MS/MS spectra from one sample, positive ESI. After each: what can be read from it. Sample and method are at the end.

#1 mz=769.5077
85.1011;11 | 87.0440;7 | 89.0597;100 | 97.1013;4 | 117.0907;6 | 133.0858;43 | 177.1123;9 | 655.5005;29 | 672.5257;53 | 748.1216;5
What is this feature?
Small ions: 117.0907 C6H13O2+, 89.0597 C4H9O2+, 87.0440 C4H7O2+, 85.1011 C6H13+. Often a marker: 89.0597 (polyethylene glycol unit); isomers are possible. No confident formula. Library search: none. It comes off at 5.9 min.

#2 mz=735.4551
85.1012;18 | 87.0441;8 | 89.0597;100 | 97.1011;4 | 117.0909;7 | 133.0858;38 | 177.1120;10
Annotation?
Small ions: 117.0909 C6H13O2+, 89.0597 C4H9O2+, 87.0441 C4H7O2+, 85.1012 C6H13+. Often a marker: 89.0597 (polyethylene glycol unit); isomers are possible. No confident formula. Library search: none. It comes off at 5.9 min.

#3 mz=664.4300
85.1012;18 C6H13+ | 89.0597;100 C4H9O2+ | 117.0908;6 C6H13O2+ | 133.0858;50 | 177.1120;16 C8H17O4+ | 285.2785;8 C18H37O2+ | 329.3047;6 C20H41O3+ | 371.2273;7 C16H35O9+ | 567.4461;38 C30H63O9+ | 584.4728;22
Best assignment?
Tentatively CCCCCCCCCCCCCCOCCOCCOCCOCCOCCOCCOCCOCCOS(=O)(=O)O or a related isomer (C30H62O12S, [M+NH4]+). Likely class: Organic sulfuric acids and derivatives. Estimated probability 0.70. It comes off at 5.9 min.
Candidates for C30H62O12S [M+NH4]+, with the chance of each: CCCCCCCCCCCCCCOCCOCCOCCOCCOCCOCCOCCOCCOS(=O)(=O)O: 70% | other: 30%

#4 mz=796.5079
85.1012;18 C6H13+ | 87.0441;9 C4H7O2+ | 89.0597;100 C4H9O2+ | 97.1012;4 C7H13+ | 117.0909;8 C6H13O2+ | 133.0858;41 | 177.1119;13 C8H17O4+ | 285.2784;5 C18H37O2+ | 699.5245;13 C36H75O12+ | 716.5508;20
Annotation?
Tentatively CCCCCCCCCCCCCCOCCOCCOCCOCCOCCOCCOCCOCCOCCOCCOCCOS(=O)(=O)O or a related isomer (C36H74O15S, [M+NH4]+). Estimated probability 0.57. It comes off at 5.9 min.
Candidates for C36H74O15S [M+NH4]+, with the chance of each: CCCCCCCCCCCCCCOCCOCCOCCOCCOCCOCCOCCOCCOCCOCCOCCOS(=O)(=O)O: 57% | other: 43%

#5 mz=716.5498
85.1012;17 C6H13+ | 87.0441;10 C4H7O2+ | 89.0597;100 C4H9O2+ | 97.1011;5 C7H13+ | 117.0909;7 C6H13O2+ | 133.0858;39 | 177.1120;11 C8H17O4+
Which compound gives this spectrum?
Tentatively CCCCCCCCCCCCCCOCCOCCOCCOCCOCCOCCOCCOCCOCCOCCOCCO or a related isomer (C36H74O12, [M+NH4]+). Likely class: Organooxygen compounds. Estimated probability 0.69. It comes off at 5.9 min.
Candidates for C36H74O12 [M+NH4]+, with the chance of each: CCCCCCCCCCCCCCOCCOCCOCCOCCOCCOCCOCCOCCOCCOCCOCCO: 69% | other: 31%

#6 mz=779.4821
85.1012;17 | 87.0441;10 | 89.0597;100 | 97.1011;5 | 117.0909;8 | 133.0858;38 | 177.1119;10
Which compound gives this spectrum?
Small ions: 117.0909 C6H13O2+, 89.0597 C4H9O2+, 87.0441 C4H7O2+, 85.1012 C6H13+. Often a marker: 89.0597 (polyethylene glycol unit); isomers are possible. No confident formula. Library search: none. It comes off at 5.9 min.

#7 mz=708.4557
85.1012;17 C6H13+ | 87.0439;7 C4H7O2+ | 89.0597;100 C4H9O2+ | 97.1010;5 C7H13+ | 117.0909;6 C6H13O2+ | 133.0858;50 | 177.1119;16 C8H17O4+ | 285.2784;6 C18H37O2+ | 611.4723;24 C32H67O10+ | 628.4985;19
What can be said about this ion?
C32H70NO13S+; most likely C32H66O13S as [M+NH4]+. No structure assigned. Likely class: Organic sulfuric acids and derivatives. Estimated probability 0.86. It comes off at 5.9 min.
Candidates for C32H66O13S [M+NH4]+, with the chance of each: CCCCCCCCCCCCCCOCCOCCOCCOCCOCCOCCOCCOCCOCCOS(=O)(=O)O: 50% | other: 50%

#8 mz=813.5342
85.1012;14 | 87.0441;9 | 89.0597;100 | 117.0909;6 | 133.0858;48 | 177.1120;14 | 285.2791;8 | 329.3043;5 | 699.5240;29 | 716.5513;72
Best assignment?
Small ions: 117.0909 C6H13O2+, 89.0597 C4H9O2+, 87.0441 C4H7O2+, 85.1012 C6H13+. Often a marker: 89.0597 (polyethylene glycol unit); isomers are possible. No confident formula. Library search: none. It comes off at 6.0 min.

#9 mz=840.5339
85.1012;18 C6H13+ | 87.0440;11 C4H7O2+ | 89.0596;100 C4H9O2+ | 97.1011;4 C7H13+ | 117.0909;7 C6H13O2+ | 133.0858;37 | 177.1119;10 C8H17O4+ | 743.5504;6 C38H79O13+ | 760.5769;12
What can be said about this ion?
Tentatively CCCCCCCCCCCCCCOCCOCCOCCOCCOCCOCCOCCOCCOCCOCCOCCOCCOS(=O)(=O)O or a related isomer (C38H78O16S, [M+NH4]+). Estimated probability 0.64. It comes off at 6.0 min.
Candidates for C38H78O16S [M+NH4]+, with the chance of each: CCCCCCCCCCCCCCOCCOCCOCCOCCOCCOCCOCCOCCOCCOCCOCCOCCOS(=O)(=O)O: 64% | other: 36%

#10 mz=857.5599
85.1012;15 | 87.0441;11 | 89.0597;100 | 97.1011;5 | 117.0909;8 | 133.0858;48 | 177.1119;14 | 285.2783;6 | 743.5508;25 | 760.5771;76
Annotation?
Small ions: 117.0909 C6H13O2+, 89.0597 C4H9O2+, 87.0441 C4H7O2+, 85.1012 C6H13+. Often a marker: 89.0597 (polyethylene glycol unit); isomers are possible. No confident formula. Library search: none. It comes off at 6.0 min.

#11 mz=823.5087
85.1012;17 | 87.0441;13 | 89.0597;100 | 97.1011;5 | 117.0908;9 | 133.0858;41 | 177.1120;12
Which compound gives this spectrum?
Small ions: 117.0908 C6H13O2+, 89.0597 C4H9O2+, 87.0441 C4H7O2+, 85.1012 C6H13+. Often a marker: 89.0597 (polyethylene glycol unit); isomers are possible. No confident formula. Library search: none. It comes off at 6.0 min.

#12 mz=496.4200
85.1012;20 C6H13+ | 89.0597;100 | 97.1010;4 C7H13+ | 133.0858;43 | 177.1120;12 | 283.1747;10 C12H27O7+ | 285.2780;5 | 479.3937;17 C26H55O7+
Which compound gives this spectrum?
Tentatively 3,6,9,12,15,18-Hexaoxadotriacontan-1-ol, CCCCCCCCCCCCCCOCCOCCOCCOCCOCCOCCO or a related isomer (C26H54O7, [M+NH4]+). Likely class: Organooxygen compounds. Estimated probability 0.59. It comes off at 6.0 min.
Candidates for C26H54O7 [M+NH4]+, with the chance of each: 3,6,9,12,15,18-Hexaoxadotriacontan-1-ol, CCCCCCCCCCCCCCOCCOCCOCCOCCOCCOCCO: 59% | other: 41%

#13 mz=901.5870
83.0856;5 C6H11+ | 85.1012;17 C6H13+ | 87.0441;12 C4H7O2+ | 89.0597;100 C4H9O2+ | 97.1011;5 C7H13+ | 117.0909;9 C6H13O2+ | 133.0858;47 | 177.1120;13 C8H17O4+ | 787.5764;14 | 804.6033;41
Which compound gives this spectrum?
Best ion formula, uncertain: C40H89N2O17S+. Another ion of the same compound would help confirm this. Estimated probability 0.84. It comes off at 6.0 min.

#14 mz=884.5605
85.1012;16 C6H13+ | 87.0441;14 C4H7O2+ | 89.0597;100 C4H9O2+ | 97.1011;5 C7H13+ | 117.0909;10 C6H13O2+ | 133.0858;45 | 177.1120;14 C8H17O4+ | 285.2786;6 C18H37O2+ | 787.5765;12 C40H83O14+ | 804.6029;26
Annotation?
Tentatively CCCCCCCCCCCCCCOCCOCCOCCOCCOCCOCCOCCOCCOCCOCCOCCOCCOCCOS(=O)(=O)O or a related isomer (C40H82O17S, [M+NH4]+). Estimated probability 0.52. It comes off at 6.0 min.
Candidates for C40H82O17S [M+NH4]+, with the chance of each: CCCCCCCCCCCCCCOCCOCCOCCOCCOCCOCCOCCOCCOCCOCCOCCOCCOCCOS(=O)(=O)O: 38% | other: 62%

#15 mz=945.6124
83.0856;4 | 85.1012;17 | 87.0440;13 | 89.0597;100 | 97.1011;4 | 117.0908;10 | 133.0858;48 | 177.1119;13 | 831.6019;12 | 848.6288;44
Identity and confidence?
Small ions: 117.0908 C6H13O2+, 89.0597 C4H9O2+, 87.0440 C4H7O2+, 85.1012 C6H13+. Often a marker: 89.0597 (polyethylene glycol unit); isomers are possible. No confident formula. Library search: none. It comes off at 6.0 min.

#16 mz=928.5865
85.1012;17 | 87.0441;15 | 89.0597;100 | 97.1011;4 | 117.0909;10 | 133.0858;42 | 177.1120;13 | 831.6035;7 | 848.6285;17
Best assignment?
Precursor loses SO3 to 848.6285. Small ions: 117.0909 C6H13O2+, 89.0597 C4H9O2+, 87.0441 C4H7O2+, 85.1012 C6H13+. Often a marker: 89.0597 (polyethylene glycol unit); isomers are possible. No confident formula. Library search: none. It comes off at 6.0 min.

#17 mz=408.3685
85.1012;16 C6H13+ | 89.0597;100 | 107.0701;5 C4H11O3+ | 133.0858;35 | 151.0967;5 C6H15O4+ | 177.1120;8 | 195.1226;25 C8H19O5+ | 391.3411;37 C22H47O5+
Identity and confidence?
Tentatively 2-[2-[2-(2-tetradecoxyethoxy)ethoxy]ethoxy]ethanol, CCCCCCCCCCCCCCOCCOCCOCCOCCO or a related isomer (C22H46O5, [M+NH4]+). Likely class: Organooxygen compounds. Estimated probability 0.69. It comes off at 6.0 min.
Candidates for C22H46O5 [M+NH4]+, with the chance of each: 2-[2-[2-(2-tetradecoxyethoxy)ethoxy]ethoxy]ethanol, CCCCCCCCCCCCCCOCCOCCOCCOCCO: 69% | other: 31%

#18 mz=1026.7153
85.1012;29 C6H13+ | 87.0441;24 C4H7O2+ | 89.0597;100 C4H9O2+ | 90.0287;4 | 131.0701;5 C6H11O3+ | 133.0857;54 | 177.1120;11 C8H17O4+ | 357.6680;4
Annotation?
Best ion formula, uncertain: C49H104NO20+. Estimated probability 0.70. It comes off at 6.1 min.
Candidates for C49H100O20 [M+NH4]+, with the chance of each: CCCCCCCCCCCOCCOCCOCCOCCOCCOCCOCCOCCOCCOCCOCCOCCOCCOCCOCCOCCOCCOCCOCCO: 45% | other: 55%

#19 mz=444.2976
85.1012;18 C6H13+ | 89.0597;100 C4H9O2+ | 133.0858;22 | 151.0963;55 C6H15O4+ | 325.2736;8 | 347.3153;53 C20H43O4+
Best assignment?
Likely 2-[2-(2-tetradecoxyethoxy)ethoxy]ethyl hydrogen sulfate, CCCCCCCCCCCCCCOCCOCCOCCOS(=O)(=O)O or a close isomer (C20H42O7S, [M+NH4]+). Likely class: Organic sulfuric acids and derivatives. Estimated probability 0.71. It comes off at 6.1 min.
Candidates for C20H42O7S [M+NH4]+, with the chance of each: 2-[2-(2-tetradecoxyethoxy)ethoxy]ethyl hydrogen sulfate, CCCCCCCCCCCCCCOCCOCCOCCOS(=O)(=O)O: 71% | other: 29%

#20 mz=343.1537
95.0851;5 C7H11+ | 105.0334;56 C7H5O+ | 163.0752;100 C10H11O2+ | 240.2318;51 | 309.9872;4
What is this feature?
Tentatively Di(propylene glycol) dibenzoate, CC(COCC(C)OC(=O)c1ccccc1)OC(=O)c1ccccc1 (C20H22O5, [M+H]+). Likely class: Benzene and substituted derivatives. Estimated probability 0.58. It comes off at 6.1 min.
Candidates for C20H22O5 [M+H]+, with the chance of each: Di(propylene glycol) dibenzoate, CC(COCC(C)OC(=O)c1ccccc1)OC(=O)c1ccccc1: 58% | 2-(2-benzoyloxypropoxy)propyl benzoate, CC(COC(=O)c1ccccc1)OCC(C)OC(=O)c1ccccc1: 11% | 3-(3-benzoyloxypropoxy)propyl benzoate, O=C(OCCCOCCCOC(=O)c1ccccc1)c1ccccc1: 10% | 2-(1-benzoyloxypropan-2-yloxy)propyl benzoate, CC(COC(=O)c1ccccc1)OC(C)COC(=O)c1ccccc1: 9% | other: 12%

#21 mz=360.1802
88.0755;10 C4H10NO+ | 101.0752;4 | 105.0335;55 C7H5O+ | 106.0500;7 C3H8NO3+ | 114.0912;18 C6H12NO+ | 132.1018;95 C6H14NO2+ | 163.0752;74 C10H11O2+ | 204.0796;4 | 232.0751;23 | 255.2315;100
What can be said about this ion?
Best ion formula, uncertain: C20H26NO5+. A better scan would help confirm this. Estimated probability 0.78. It comes off at 6.1 min.
Candidates for C20H22O5 [M+NH4]+, with the chance of each: Di(propylene glycol) dibenzoate, CC(COCC(C)OC(=O)c1ccccc1)OC(=O)c1ccccc1: 12% | 2-(2-benzoyloxypropoxy)propyl benzoate, CC(COC(=O)c1ccccc1)OCC(C)OC(=O)c1ccccc1: 7% | other: 81%

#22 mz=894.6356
85.1012;38 C6H13+ | 87.0440;20 C4H7O2+ | 89.0596;100 C4H9O2+ | 117.0908;5 C6H13O2+ | 131.0699;5 C6H11O3+ | 133.0857;53 | 177.1119;13 C8H17O4+
What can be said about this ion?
Tentatively CCCCCCCCCCCOCCOCCOCCOCCOCCOCCOCCOCCOCCOCCOCCOCCOCCOCCOCCOCCO or a related isomer (C43H88O17, [M+NH4]+). Likely class: Organooxygen compounds. Estimated probability 0.70. It comes off at 6.1 min.
Candidates for C43H88O17 [M+NH4]+, with the chance of each: CCCCCCCCCCCOCCOCCOCCOCCOCCOCCOCCOCCOCCOCCOCCOCCOCCOCCOCCOCCO: 70% | other: 30%

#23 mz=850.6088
85.1012;39 C6H13+ | 87.0440;17 C4H7O2+ | 89.0597;100 C4H9O2+ | 117.0908;4 C6H13O2+ | 131.0702;5 C6H11O3+ | 133.0857;52 | 177.1119;14 C8H17O4+
What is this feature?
Tentatively CCCCCCCCCCCOCCOCCOCCOCCOCCOCCOCCOCCOCCOCCOCCOCCOCCOCCOCCO or a related isomer (C41H84O16, [M+NH4]+). Likely class: Organooxygen compounds. Estimated probability 0.52. It comes off at 6.1 min.
Candidates for C41H84O16 [M+NH4]+, with the chance of each: CCCCCCCCCCCOCCOCCOCCOCCOCCOCCOCCOCCOCCOCCOCCOCCOCCOCCOCCO: 40% | other: 60%

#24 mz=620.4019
89.0597;100 C4H9O2+ | 97.1010;51 C7H13+ | 125.0959;76 C8H13O+ | 133.0857;60 | 189.1121;49 C9H17O4+ | 217.1433;36 C11H21O4+ | 227.1277;43 C12H19O4+ | 245.1388;28 C12H21O5+ | 523.4202;68 | 585.3619;45 C31H53O10+
What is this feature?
Best ion formula, uncertain: C31H58NO11+. A better scan would help confirm this. Estimated probability 0.69. It comes off at 6.1 min.

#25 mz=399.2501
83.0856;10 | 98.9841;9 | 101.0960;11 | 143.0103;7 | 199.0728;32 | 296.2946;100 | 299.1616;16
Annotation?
C18H39O7P, seen as [M+H]+; assigned to Tri(butoxyethyl)phosphate, CCCCOCCOP(=O)(OCCOCCCC)OCCOCCCC. It comes off at 6.1 min.

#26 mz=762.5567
85.1012;44 C6H13+ | 87.0440;15 C4H7O2+ | 89.0597;100 C4H9O2+ | 117.0910;4 C6H13O2+ | 131.0703;4 C6H11O3+ | 133.0858;63 | 177.1118;16 C8H17O4+ | 547.3306;6 C24H51O13+ | 762.5540;6 C37H80NO14+ (precursor)
Annotation?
Best ion formula, uncertain: C37H80NO14+. Likely class: Organooxygen compounds. Estimated probability 0.60. It comes off at 6.1 min.
Candidates for C37H76O14 [M+NH4]+, with the chance of each: CCCCCCCCCCOCC(C)OCCOCCOCCOCCOCCOCCOCCOCCOCCOCCOCCOCCO (in silico): 12% | CCCCCCCCCCCOCCOCCOCCOCCOCCOCCOCCOCCOCCOCCOCCOCCOCCO: 3% | other: 85%

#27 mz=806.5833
85.1012;40 C6H13+ | 87.0440;15 C4H7O2+ | 89.0596;100 C4H9O2+ | 117.0907;4 C6H13O2+ | 133.0857;55 | 177.1120;18 C8H17O4+ | 591.3602;4 | 806.5819;5 C39H84NO15+ (precursor)
What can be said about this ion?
C39H84NO15+; most likely C39H80O15 as [M+NH4]+. No structure assigned. Likely class: Organooxygen compounds. Estimated probability 0.72. It comes off at 6.1 min.
Candidates for C39H80O15 [M+NH4]+, with the chance of each: CCCCCCCCCCCOCCOCCOCCOCCOCCOCCOCCOCCOCCOCCOCCOCCOCCOCCO: 30% | other: 70%

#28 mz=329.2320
81.0700;37 C6H9+ | 83.0856;28 C6H11+ | 85.1012;48 C6H13+ | 95.0854;100 C7H11+ | 97.1011;14 C7H13+ | 109.1011;66 C8H13+ | 123.1166;14 C9H15+ | 165.1637;5 C12H21+ | 183.1741;45 C12H23O+ | 329.2318;83 C18H33O5+ (precursor)
Best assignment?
Best ion formula, uncertain: C18H33O5+. Estimated probability 0.87. It comes off at 6.2 min.

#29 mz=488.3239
85.1012;16 C6H13+ | 89.0597;100 C4H9O2+ | 107.0700;6 C4H11O3+ | 133.0858;41 | 151.0966;6 C6H15O4+ | 177.1120;10 C8H17O4+ | 195.1225;31 C8H19O5+ | 391.3413;78 C22H47O5+
Best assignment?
Likely CCCCCCCCCCCCCCOCCOCCOCCOCCOS(=O)(=O)O or a close isomer (C22H46O8S, [M+NH4]+). Likely class: Organic sulfuric acids and derivatives. Estimated probability 0.74. It comes off at 6.2 min.
Candidates for C22H46O8S [M+NH4]+, with the chance of each: CCCCCCCCCCCCCCOCCOCCOCCOCCOS(=O)(=O)O: 74% | other: 26%

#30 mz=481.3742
81.0699;9 C6H9+ | 83.0854;10 C6H11+ | 85.1012;61 C6H13+ | 89.0596;100 C4H9O2+ | 95.0854;7 C7H11+ | 97.1010;16 C7H13+ | 125.0960;10 C8H13O+ | 133.0857;40 | 177.1122;9 C8H17O4+ | 283.1750;10 C12H27O7+
Annotation?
C25H53O8+; most likely C25H52O8 as [M+H]+. No structure assigned. Likely class: Organooxygen compounds. A better scan would help confirm this. Estimated probability 0.85. It comes off at 6.2 min.
Candidates for C25H52O8 [M+H]+, with the chance of each: CCCCCCCCCCCOCCOCCOCCOCCOCCOCCOCCO: 30% | other: 70%

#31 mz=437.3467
85.1012;75 C6H13+ | 89.0596;100 C4H9O2+ | 99.1167;5 C7H15+ | 133.0857;58 | 177.1119;7 C8H17O4+ | 239.1486;18 C10H23O6+
Which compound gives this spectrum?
Tentatively CCCCCCCCCCCOCCOCCOCCOCCOCCOCCO or a related isomer (C23H48O7, [M+H]+). Likely class: Organooxygen compounds. Estimated probability 0.57. It comes off at 6.2 min.
Candidates for C23H48O7 [M+H]+, with the chance of each: CCCCCCCCCCCOCCOCCOCCOCCOCCOCCO: 57% | other: 43%

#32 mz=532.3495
85.1012;18 C6H13+ | 89.0596;100 C4H9O2+ | 97.1011;6 C7H13+ | 121.0645;9 C8H9O+ | 133.0857;48 | 149.0959;25 C10H13O+ | 177.1125;9 C8H17O4+ | 239.1482;18 C10H23O6+ | 435.3673;79 C24H51O6+ | 532.3525;7 C24H54NO9S+ (precursor)
Annotation?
Tentatively CCCCCCCCCCCCCCOCCOCCOCCOCCOCCOS(=O)(=O)O or a related isomer (C24H50O9S, [M+NH4]+). Likely class: Organic sulfuric acids and derivatives. Estimated probability 0.56. It comes off at 6.2 min.
Candidates for C24H50O9S [M+NH4]+, with the chance of each: CCCCCCCCCCCCCCOCCOCCOCCOCCOCCOS(=O)(=O)O: 56% | other: 44%

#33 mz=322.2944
83.0855;13 C6H11+ | 85.1011;31 C6H13+ | 89.0596;100 | 95.0854;15 C7H11+ | 121.1009;14 C9H13+ | 133.0862;13 | 151.0961;42 C6H15O4+ | 286.1782;12 | 304.1907;43 | 305.2678;20 C17H37O4+
Annotation?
Tentatively 2-[2-(2-undecoxyethoxy)ethoxy]ethanol, CCCCCCCCCCCOCCOCCOCCO or a related isomer (C17H36O4, [M+NH4]+). Likely class: Organooxygen compounds. Estimated probability 0.51. It comes off at 6.3 min.
Candidates for C17H36O4 [M+NH4]+, with the chance of each: 2-[2-(2-undecoxyethoxy)ethoxy]ethanol, CCCCCCCCCCCOCCOCCOCCO: 51% | 2-[2-[2-(8-methyldecoxy)ethoxy]ethoxy]ethanol, CCC(C)CCCCCCCOCCOCCOCCO: 4% | 2-[2-[2-(9-methyldecoxy)ethoxy]ethoxy]ethanol, CC(C)CCCCCCCCOCCOCCOCCO: 4% | other: 41%

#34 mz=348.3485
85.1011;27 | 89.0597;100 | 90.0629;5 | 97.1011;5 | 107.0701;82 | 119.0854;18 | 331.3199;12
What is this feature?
Small ions: 119.0854 C9H11+, 107.0701 C4H11O3+, 89.0597 C4H9O2+, 85.1011 C6H13+. Often a marker: 89.0597 (polyethylene glycol unit); isomers are possible. No confident formula. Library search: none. It comes off at 6.3 min.

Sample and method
Study organism: Homo sapiens
MS platform: Q Exactive
Preparation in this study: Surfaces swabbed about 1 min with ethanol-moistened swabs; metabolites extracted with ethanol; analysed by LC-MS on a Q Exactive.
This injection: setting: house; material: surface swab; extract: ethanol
Study: Homechem LCMS data
Tags: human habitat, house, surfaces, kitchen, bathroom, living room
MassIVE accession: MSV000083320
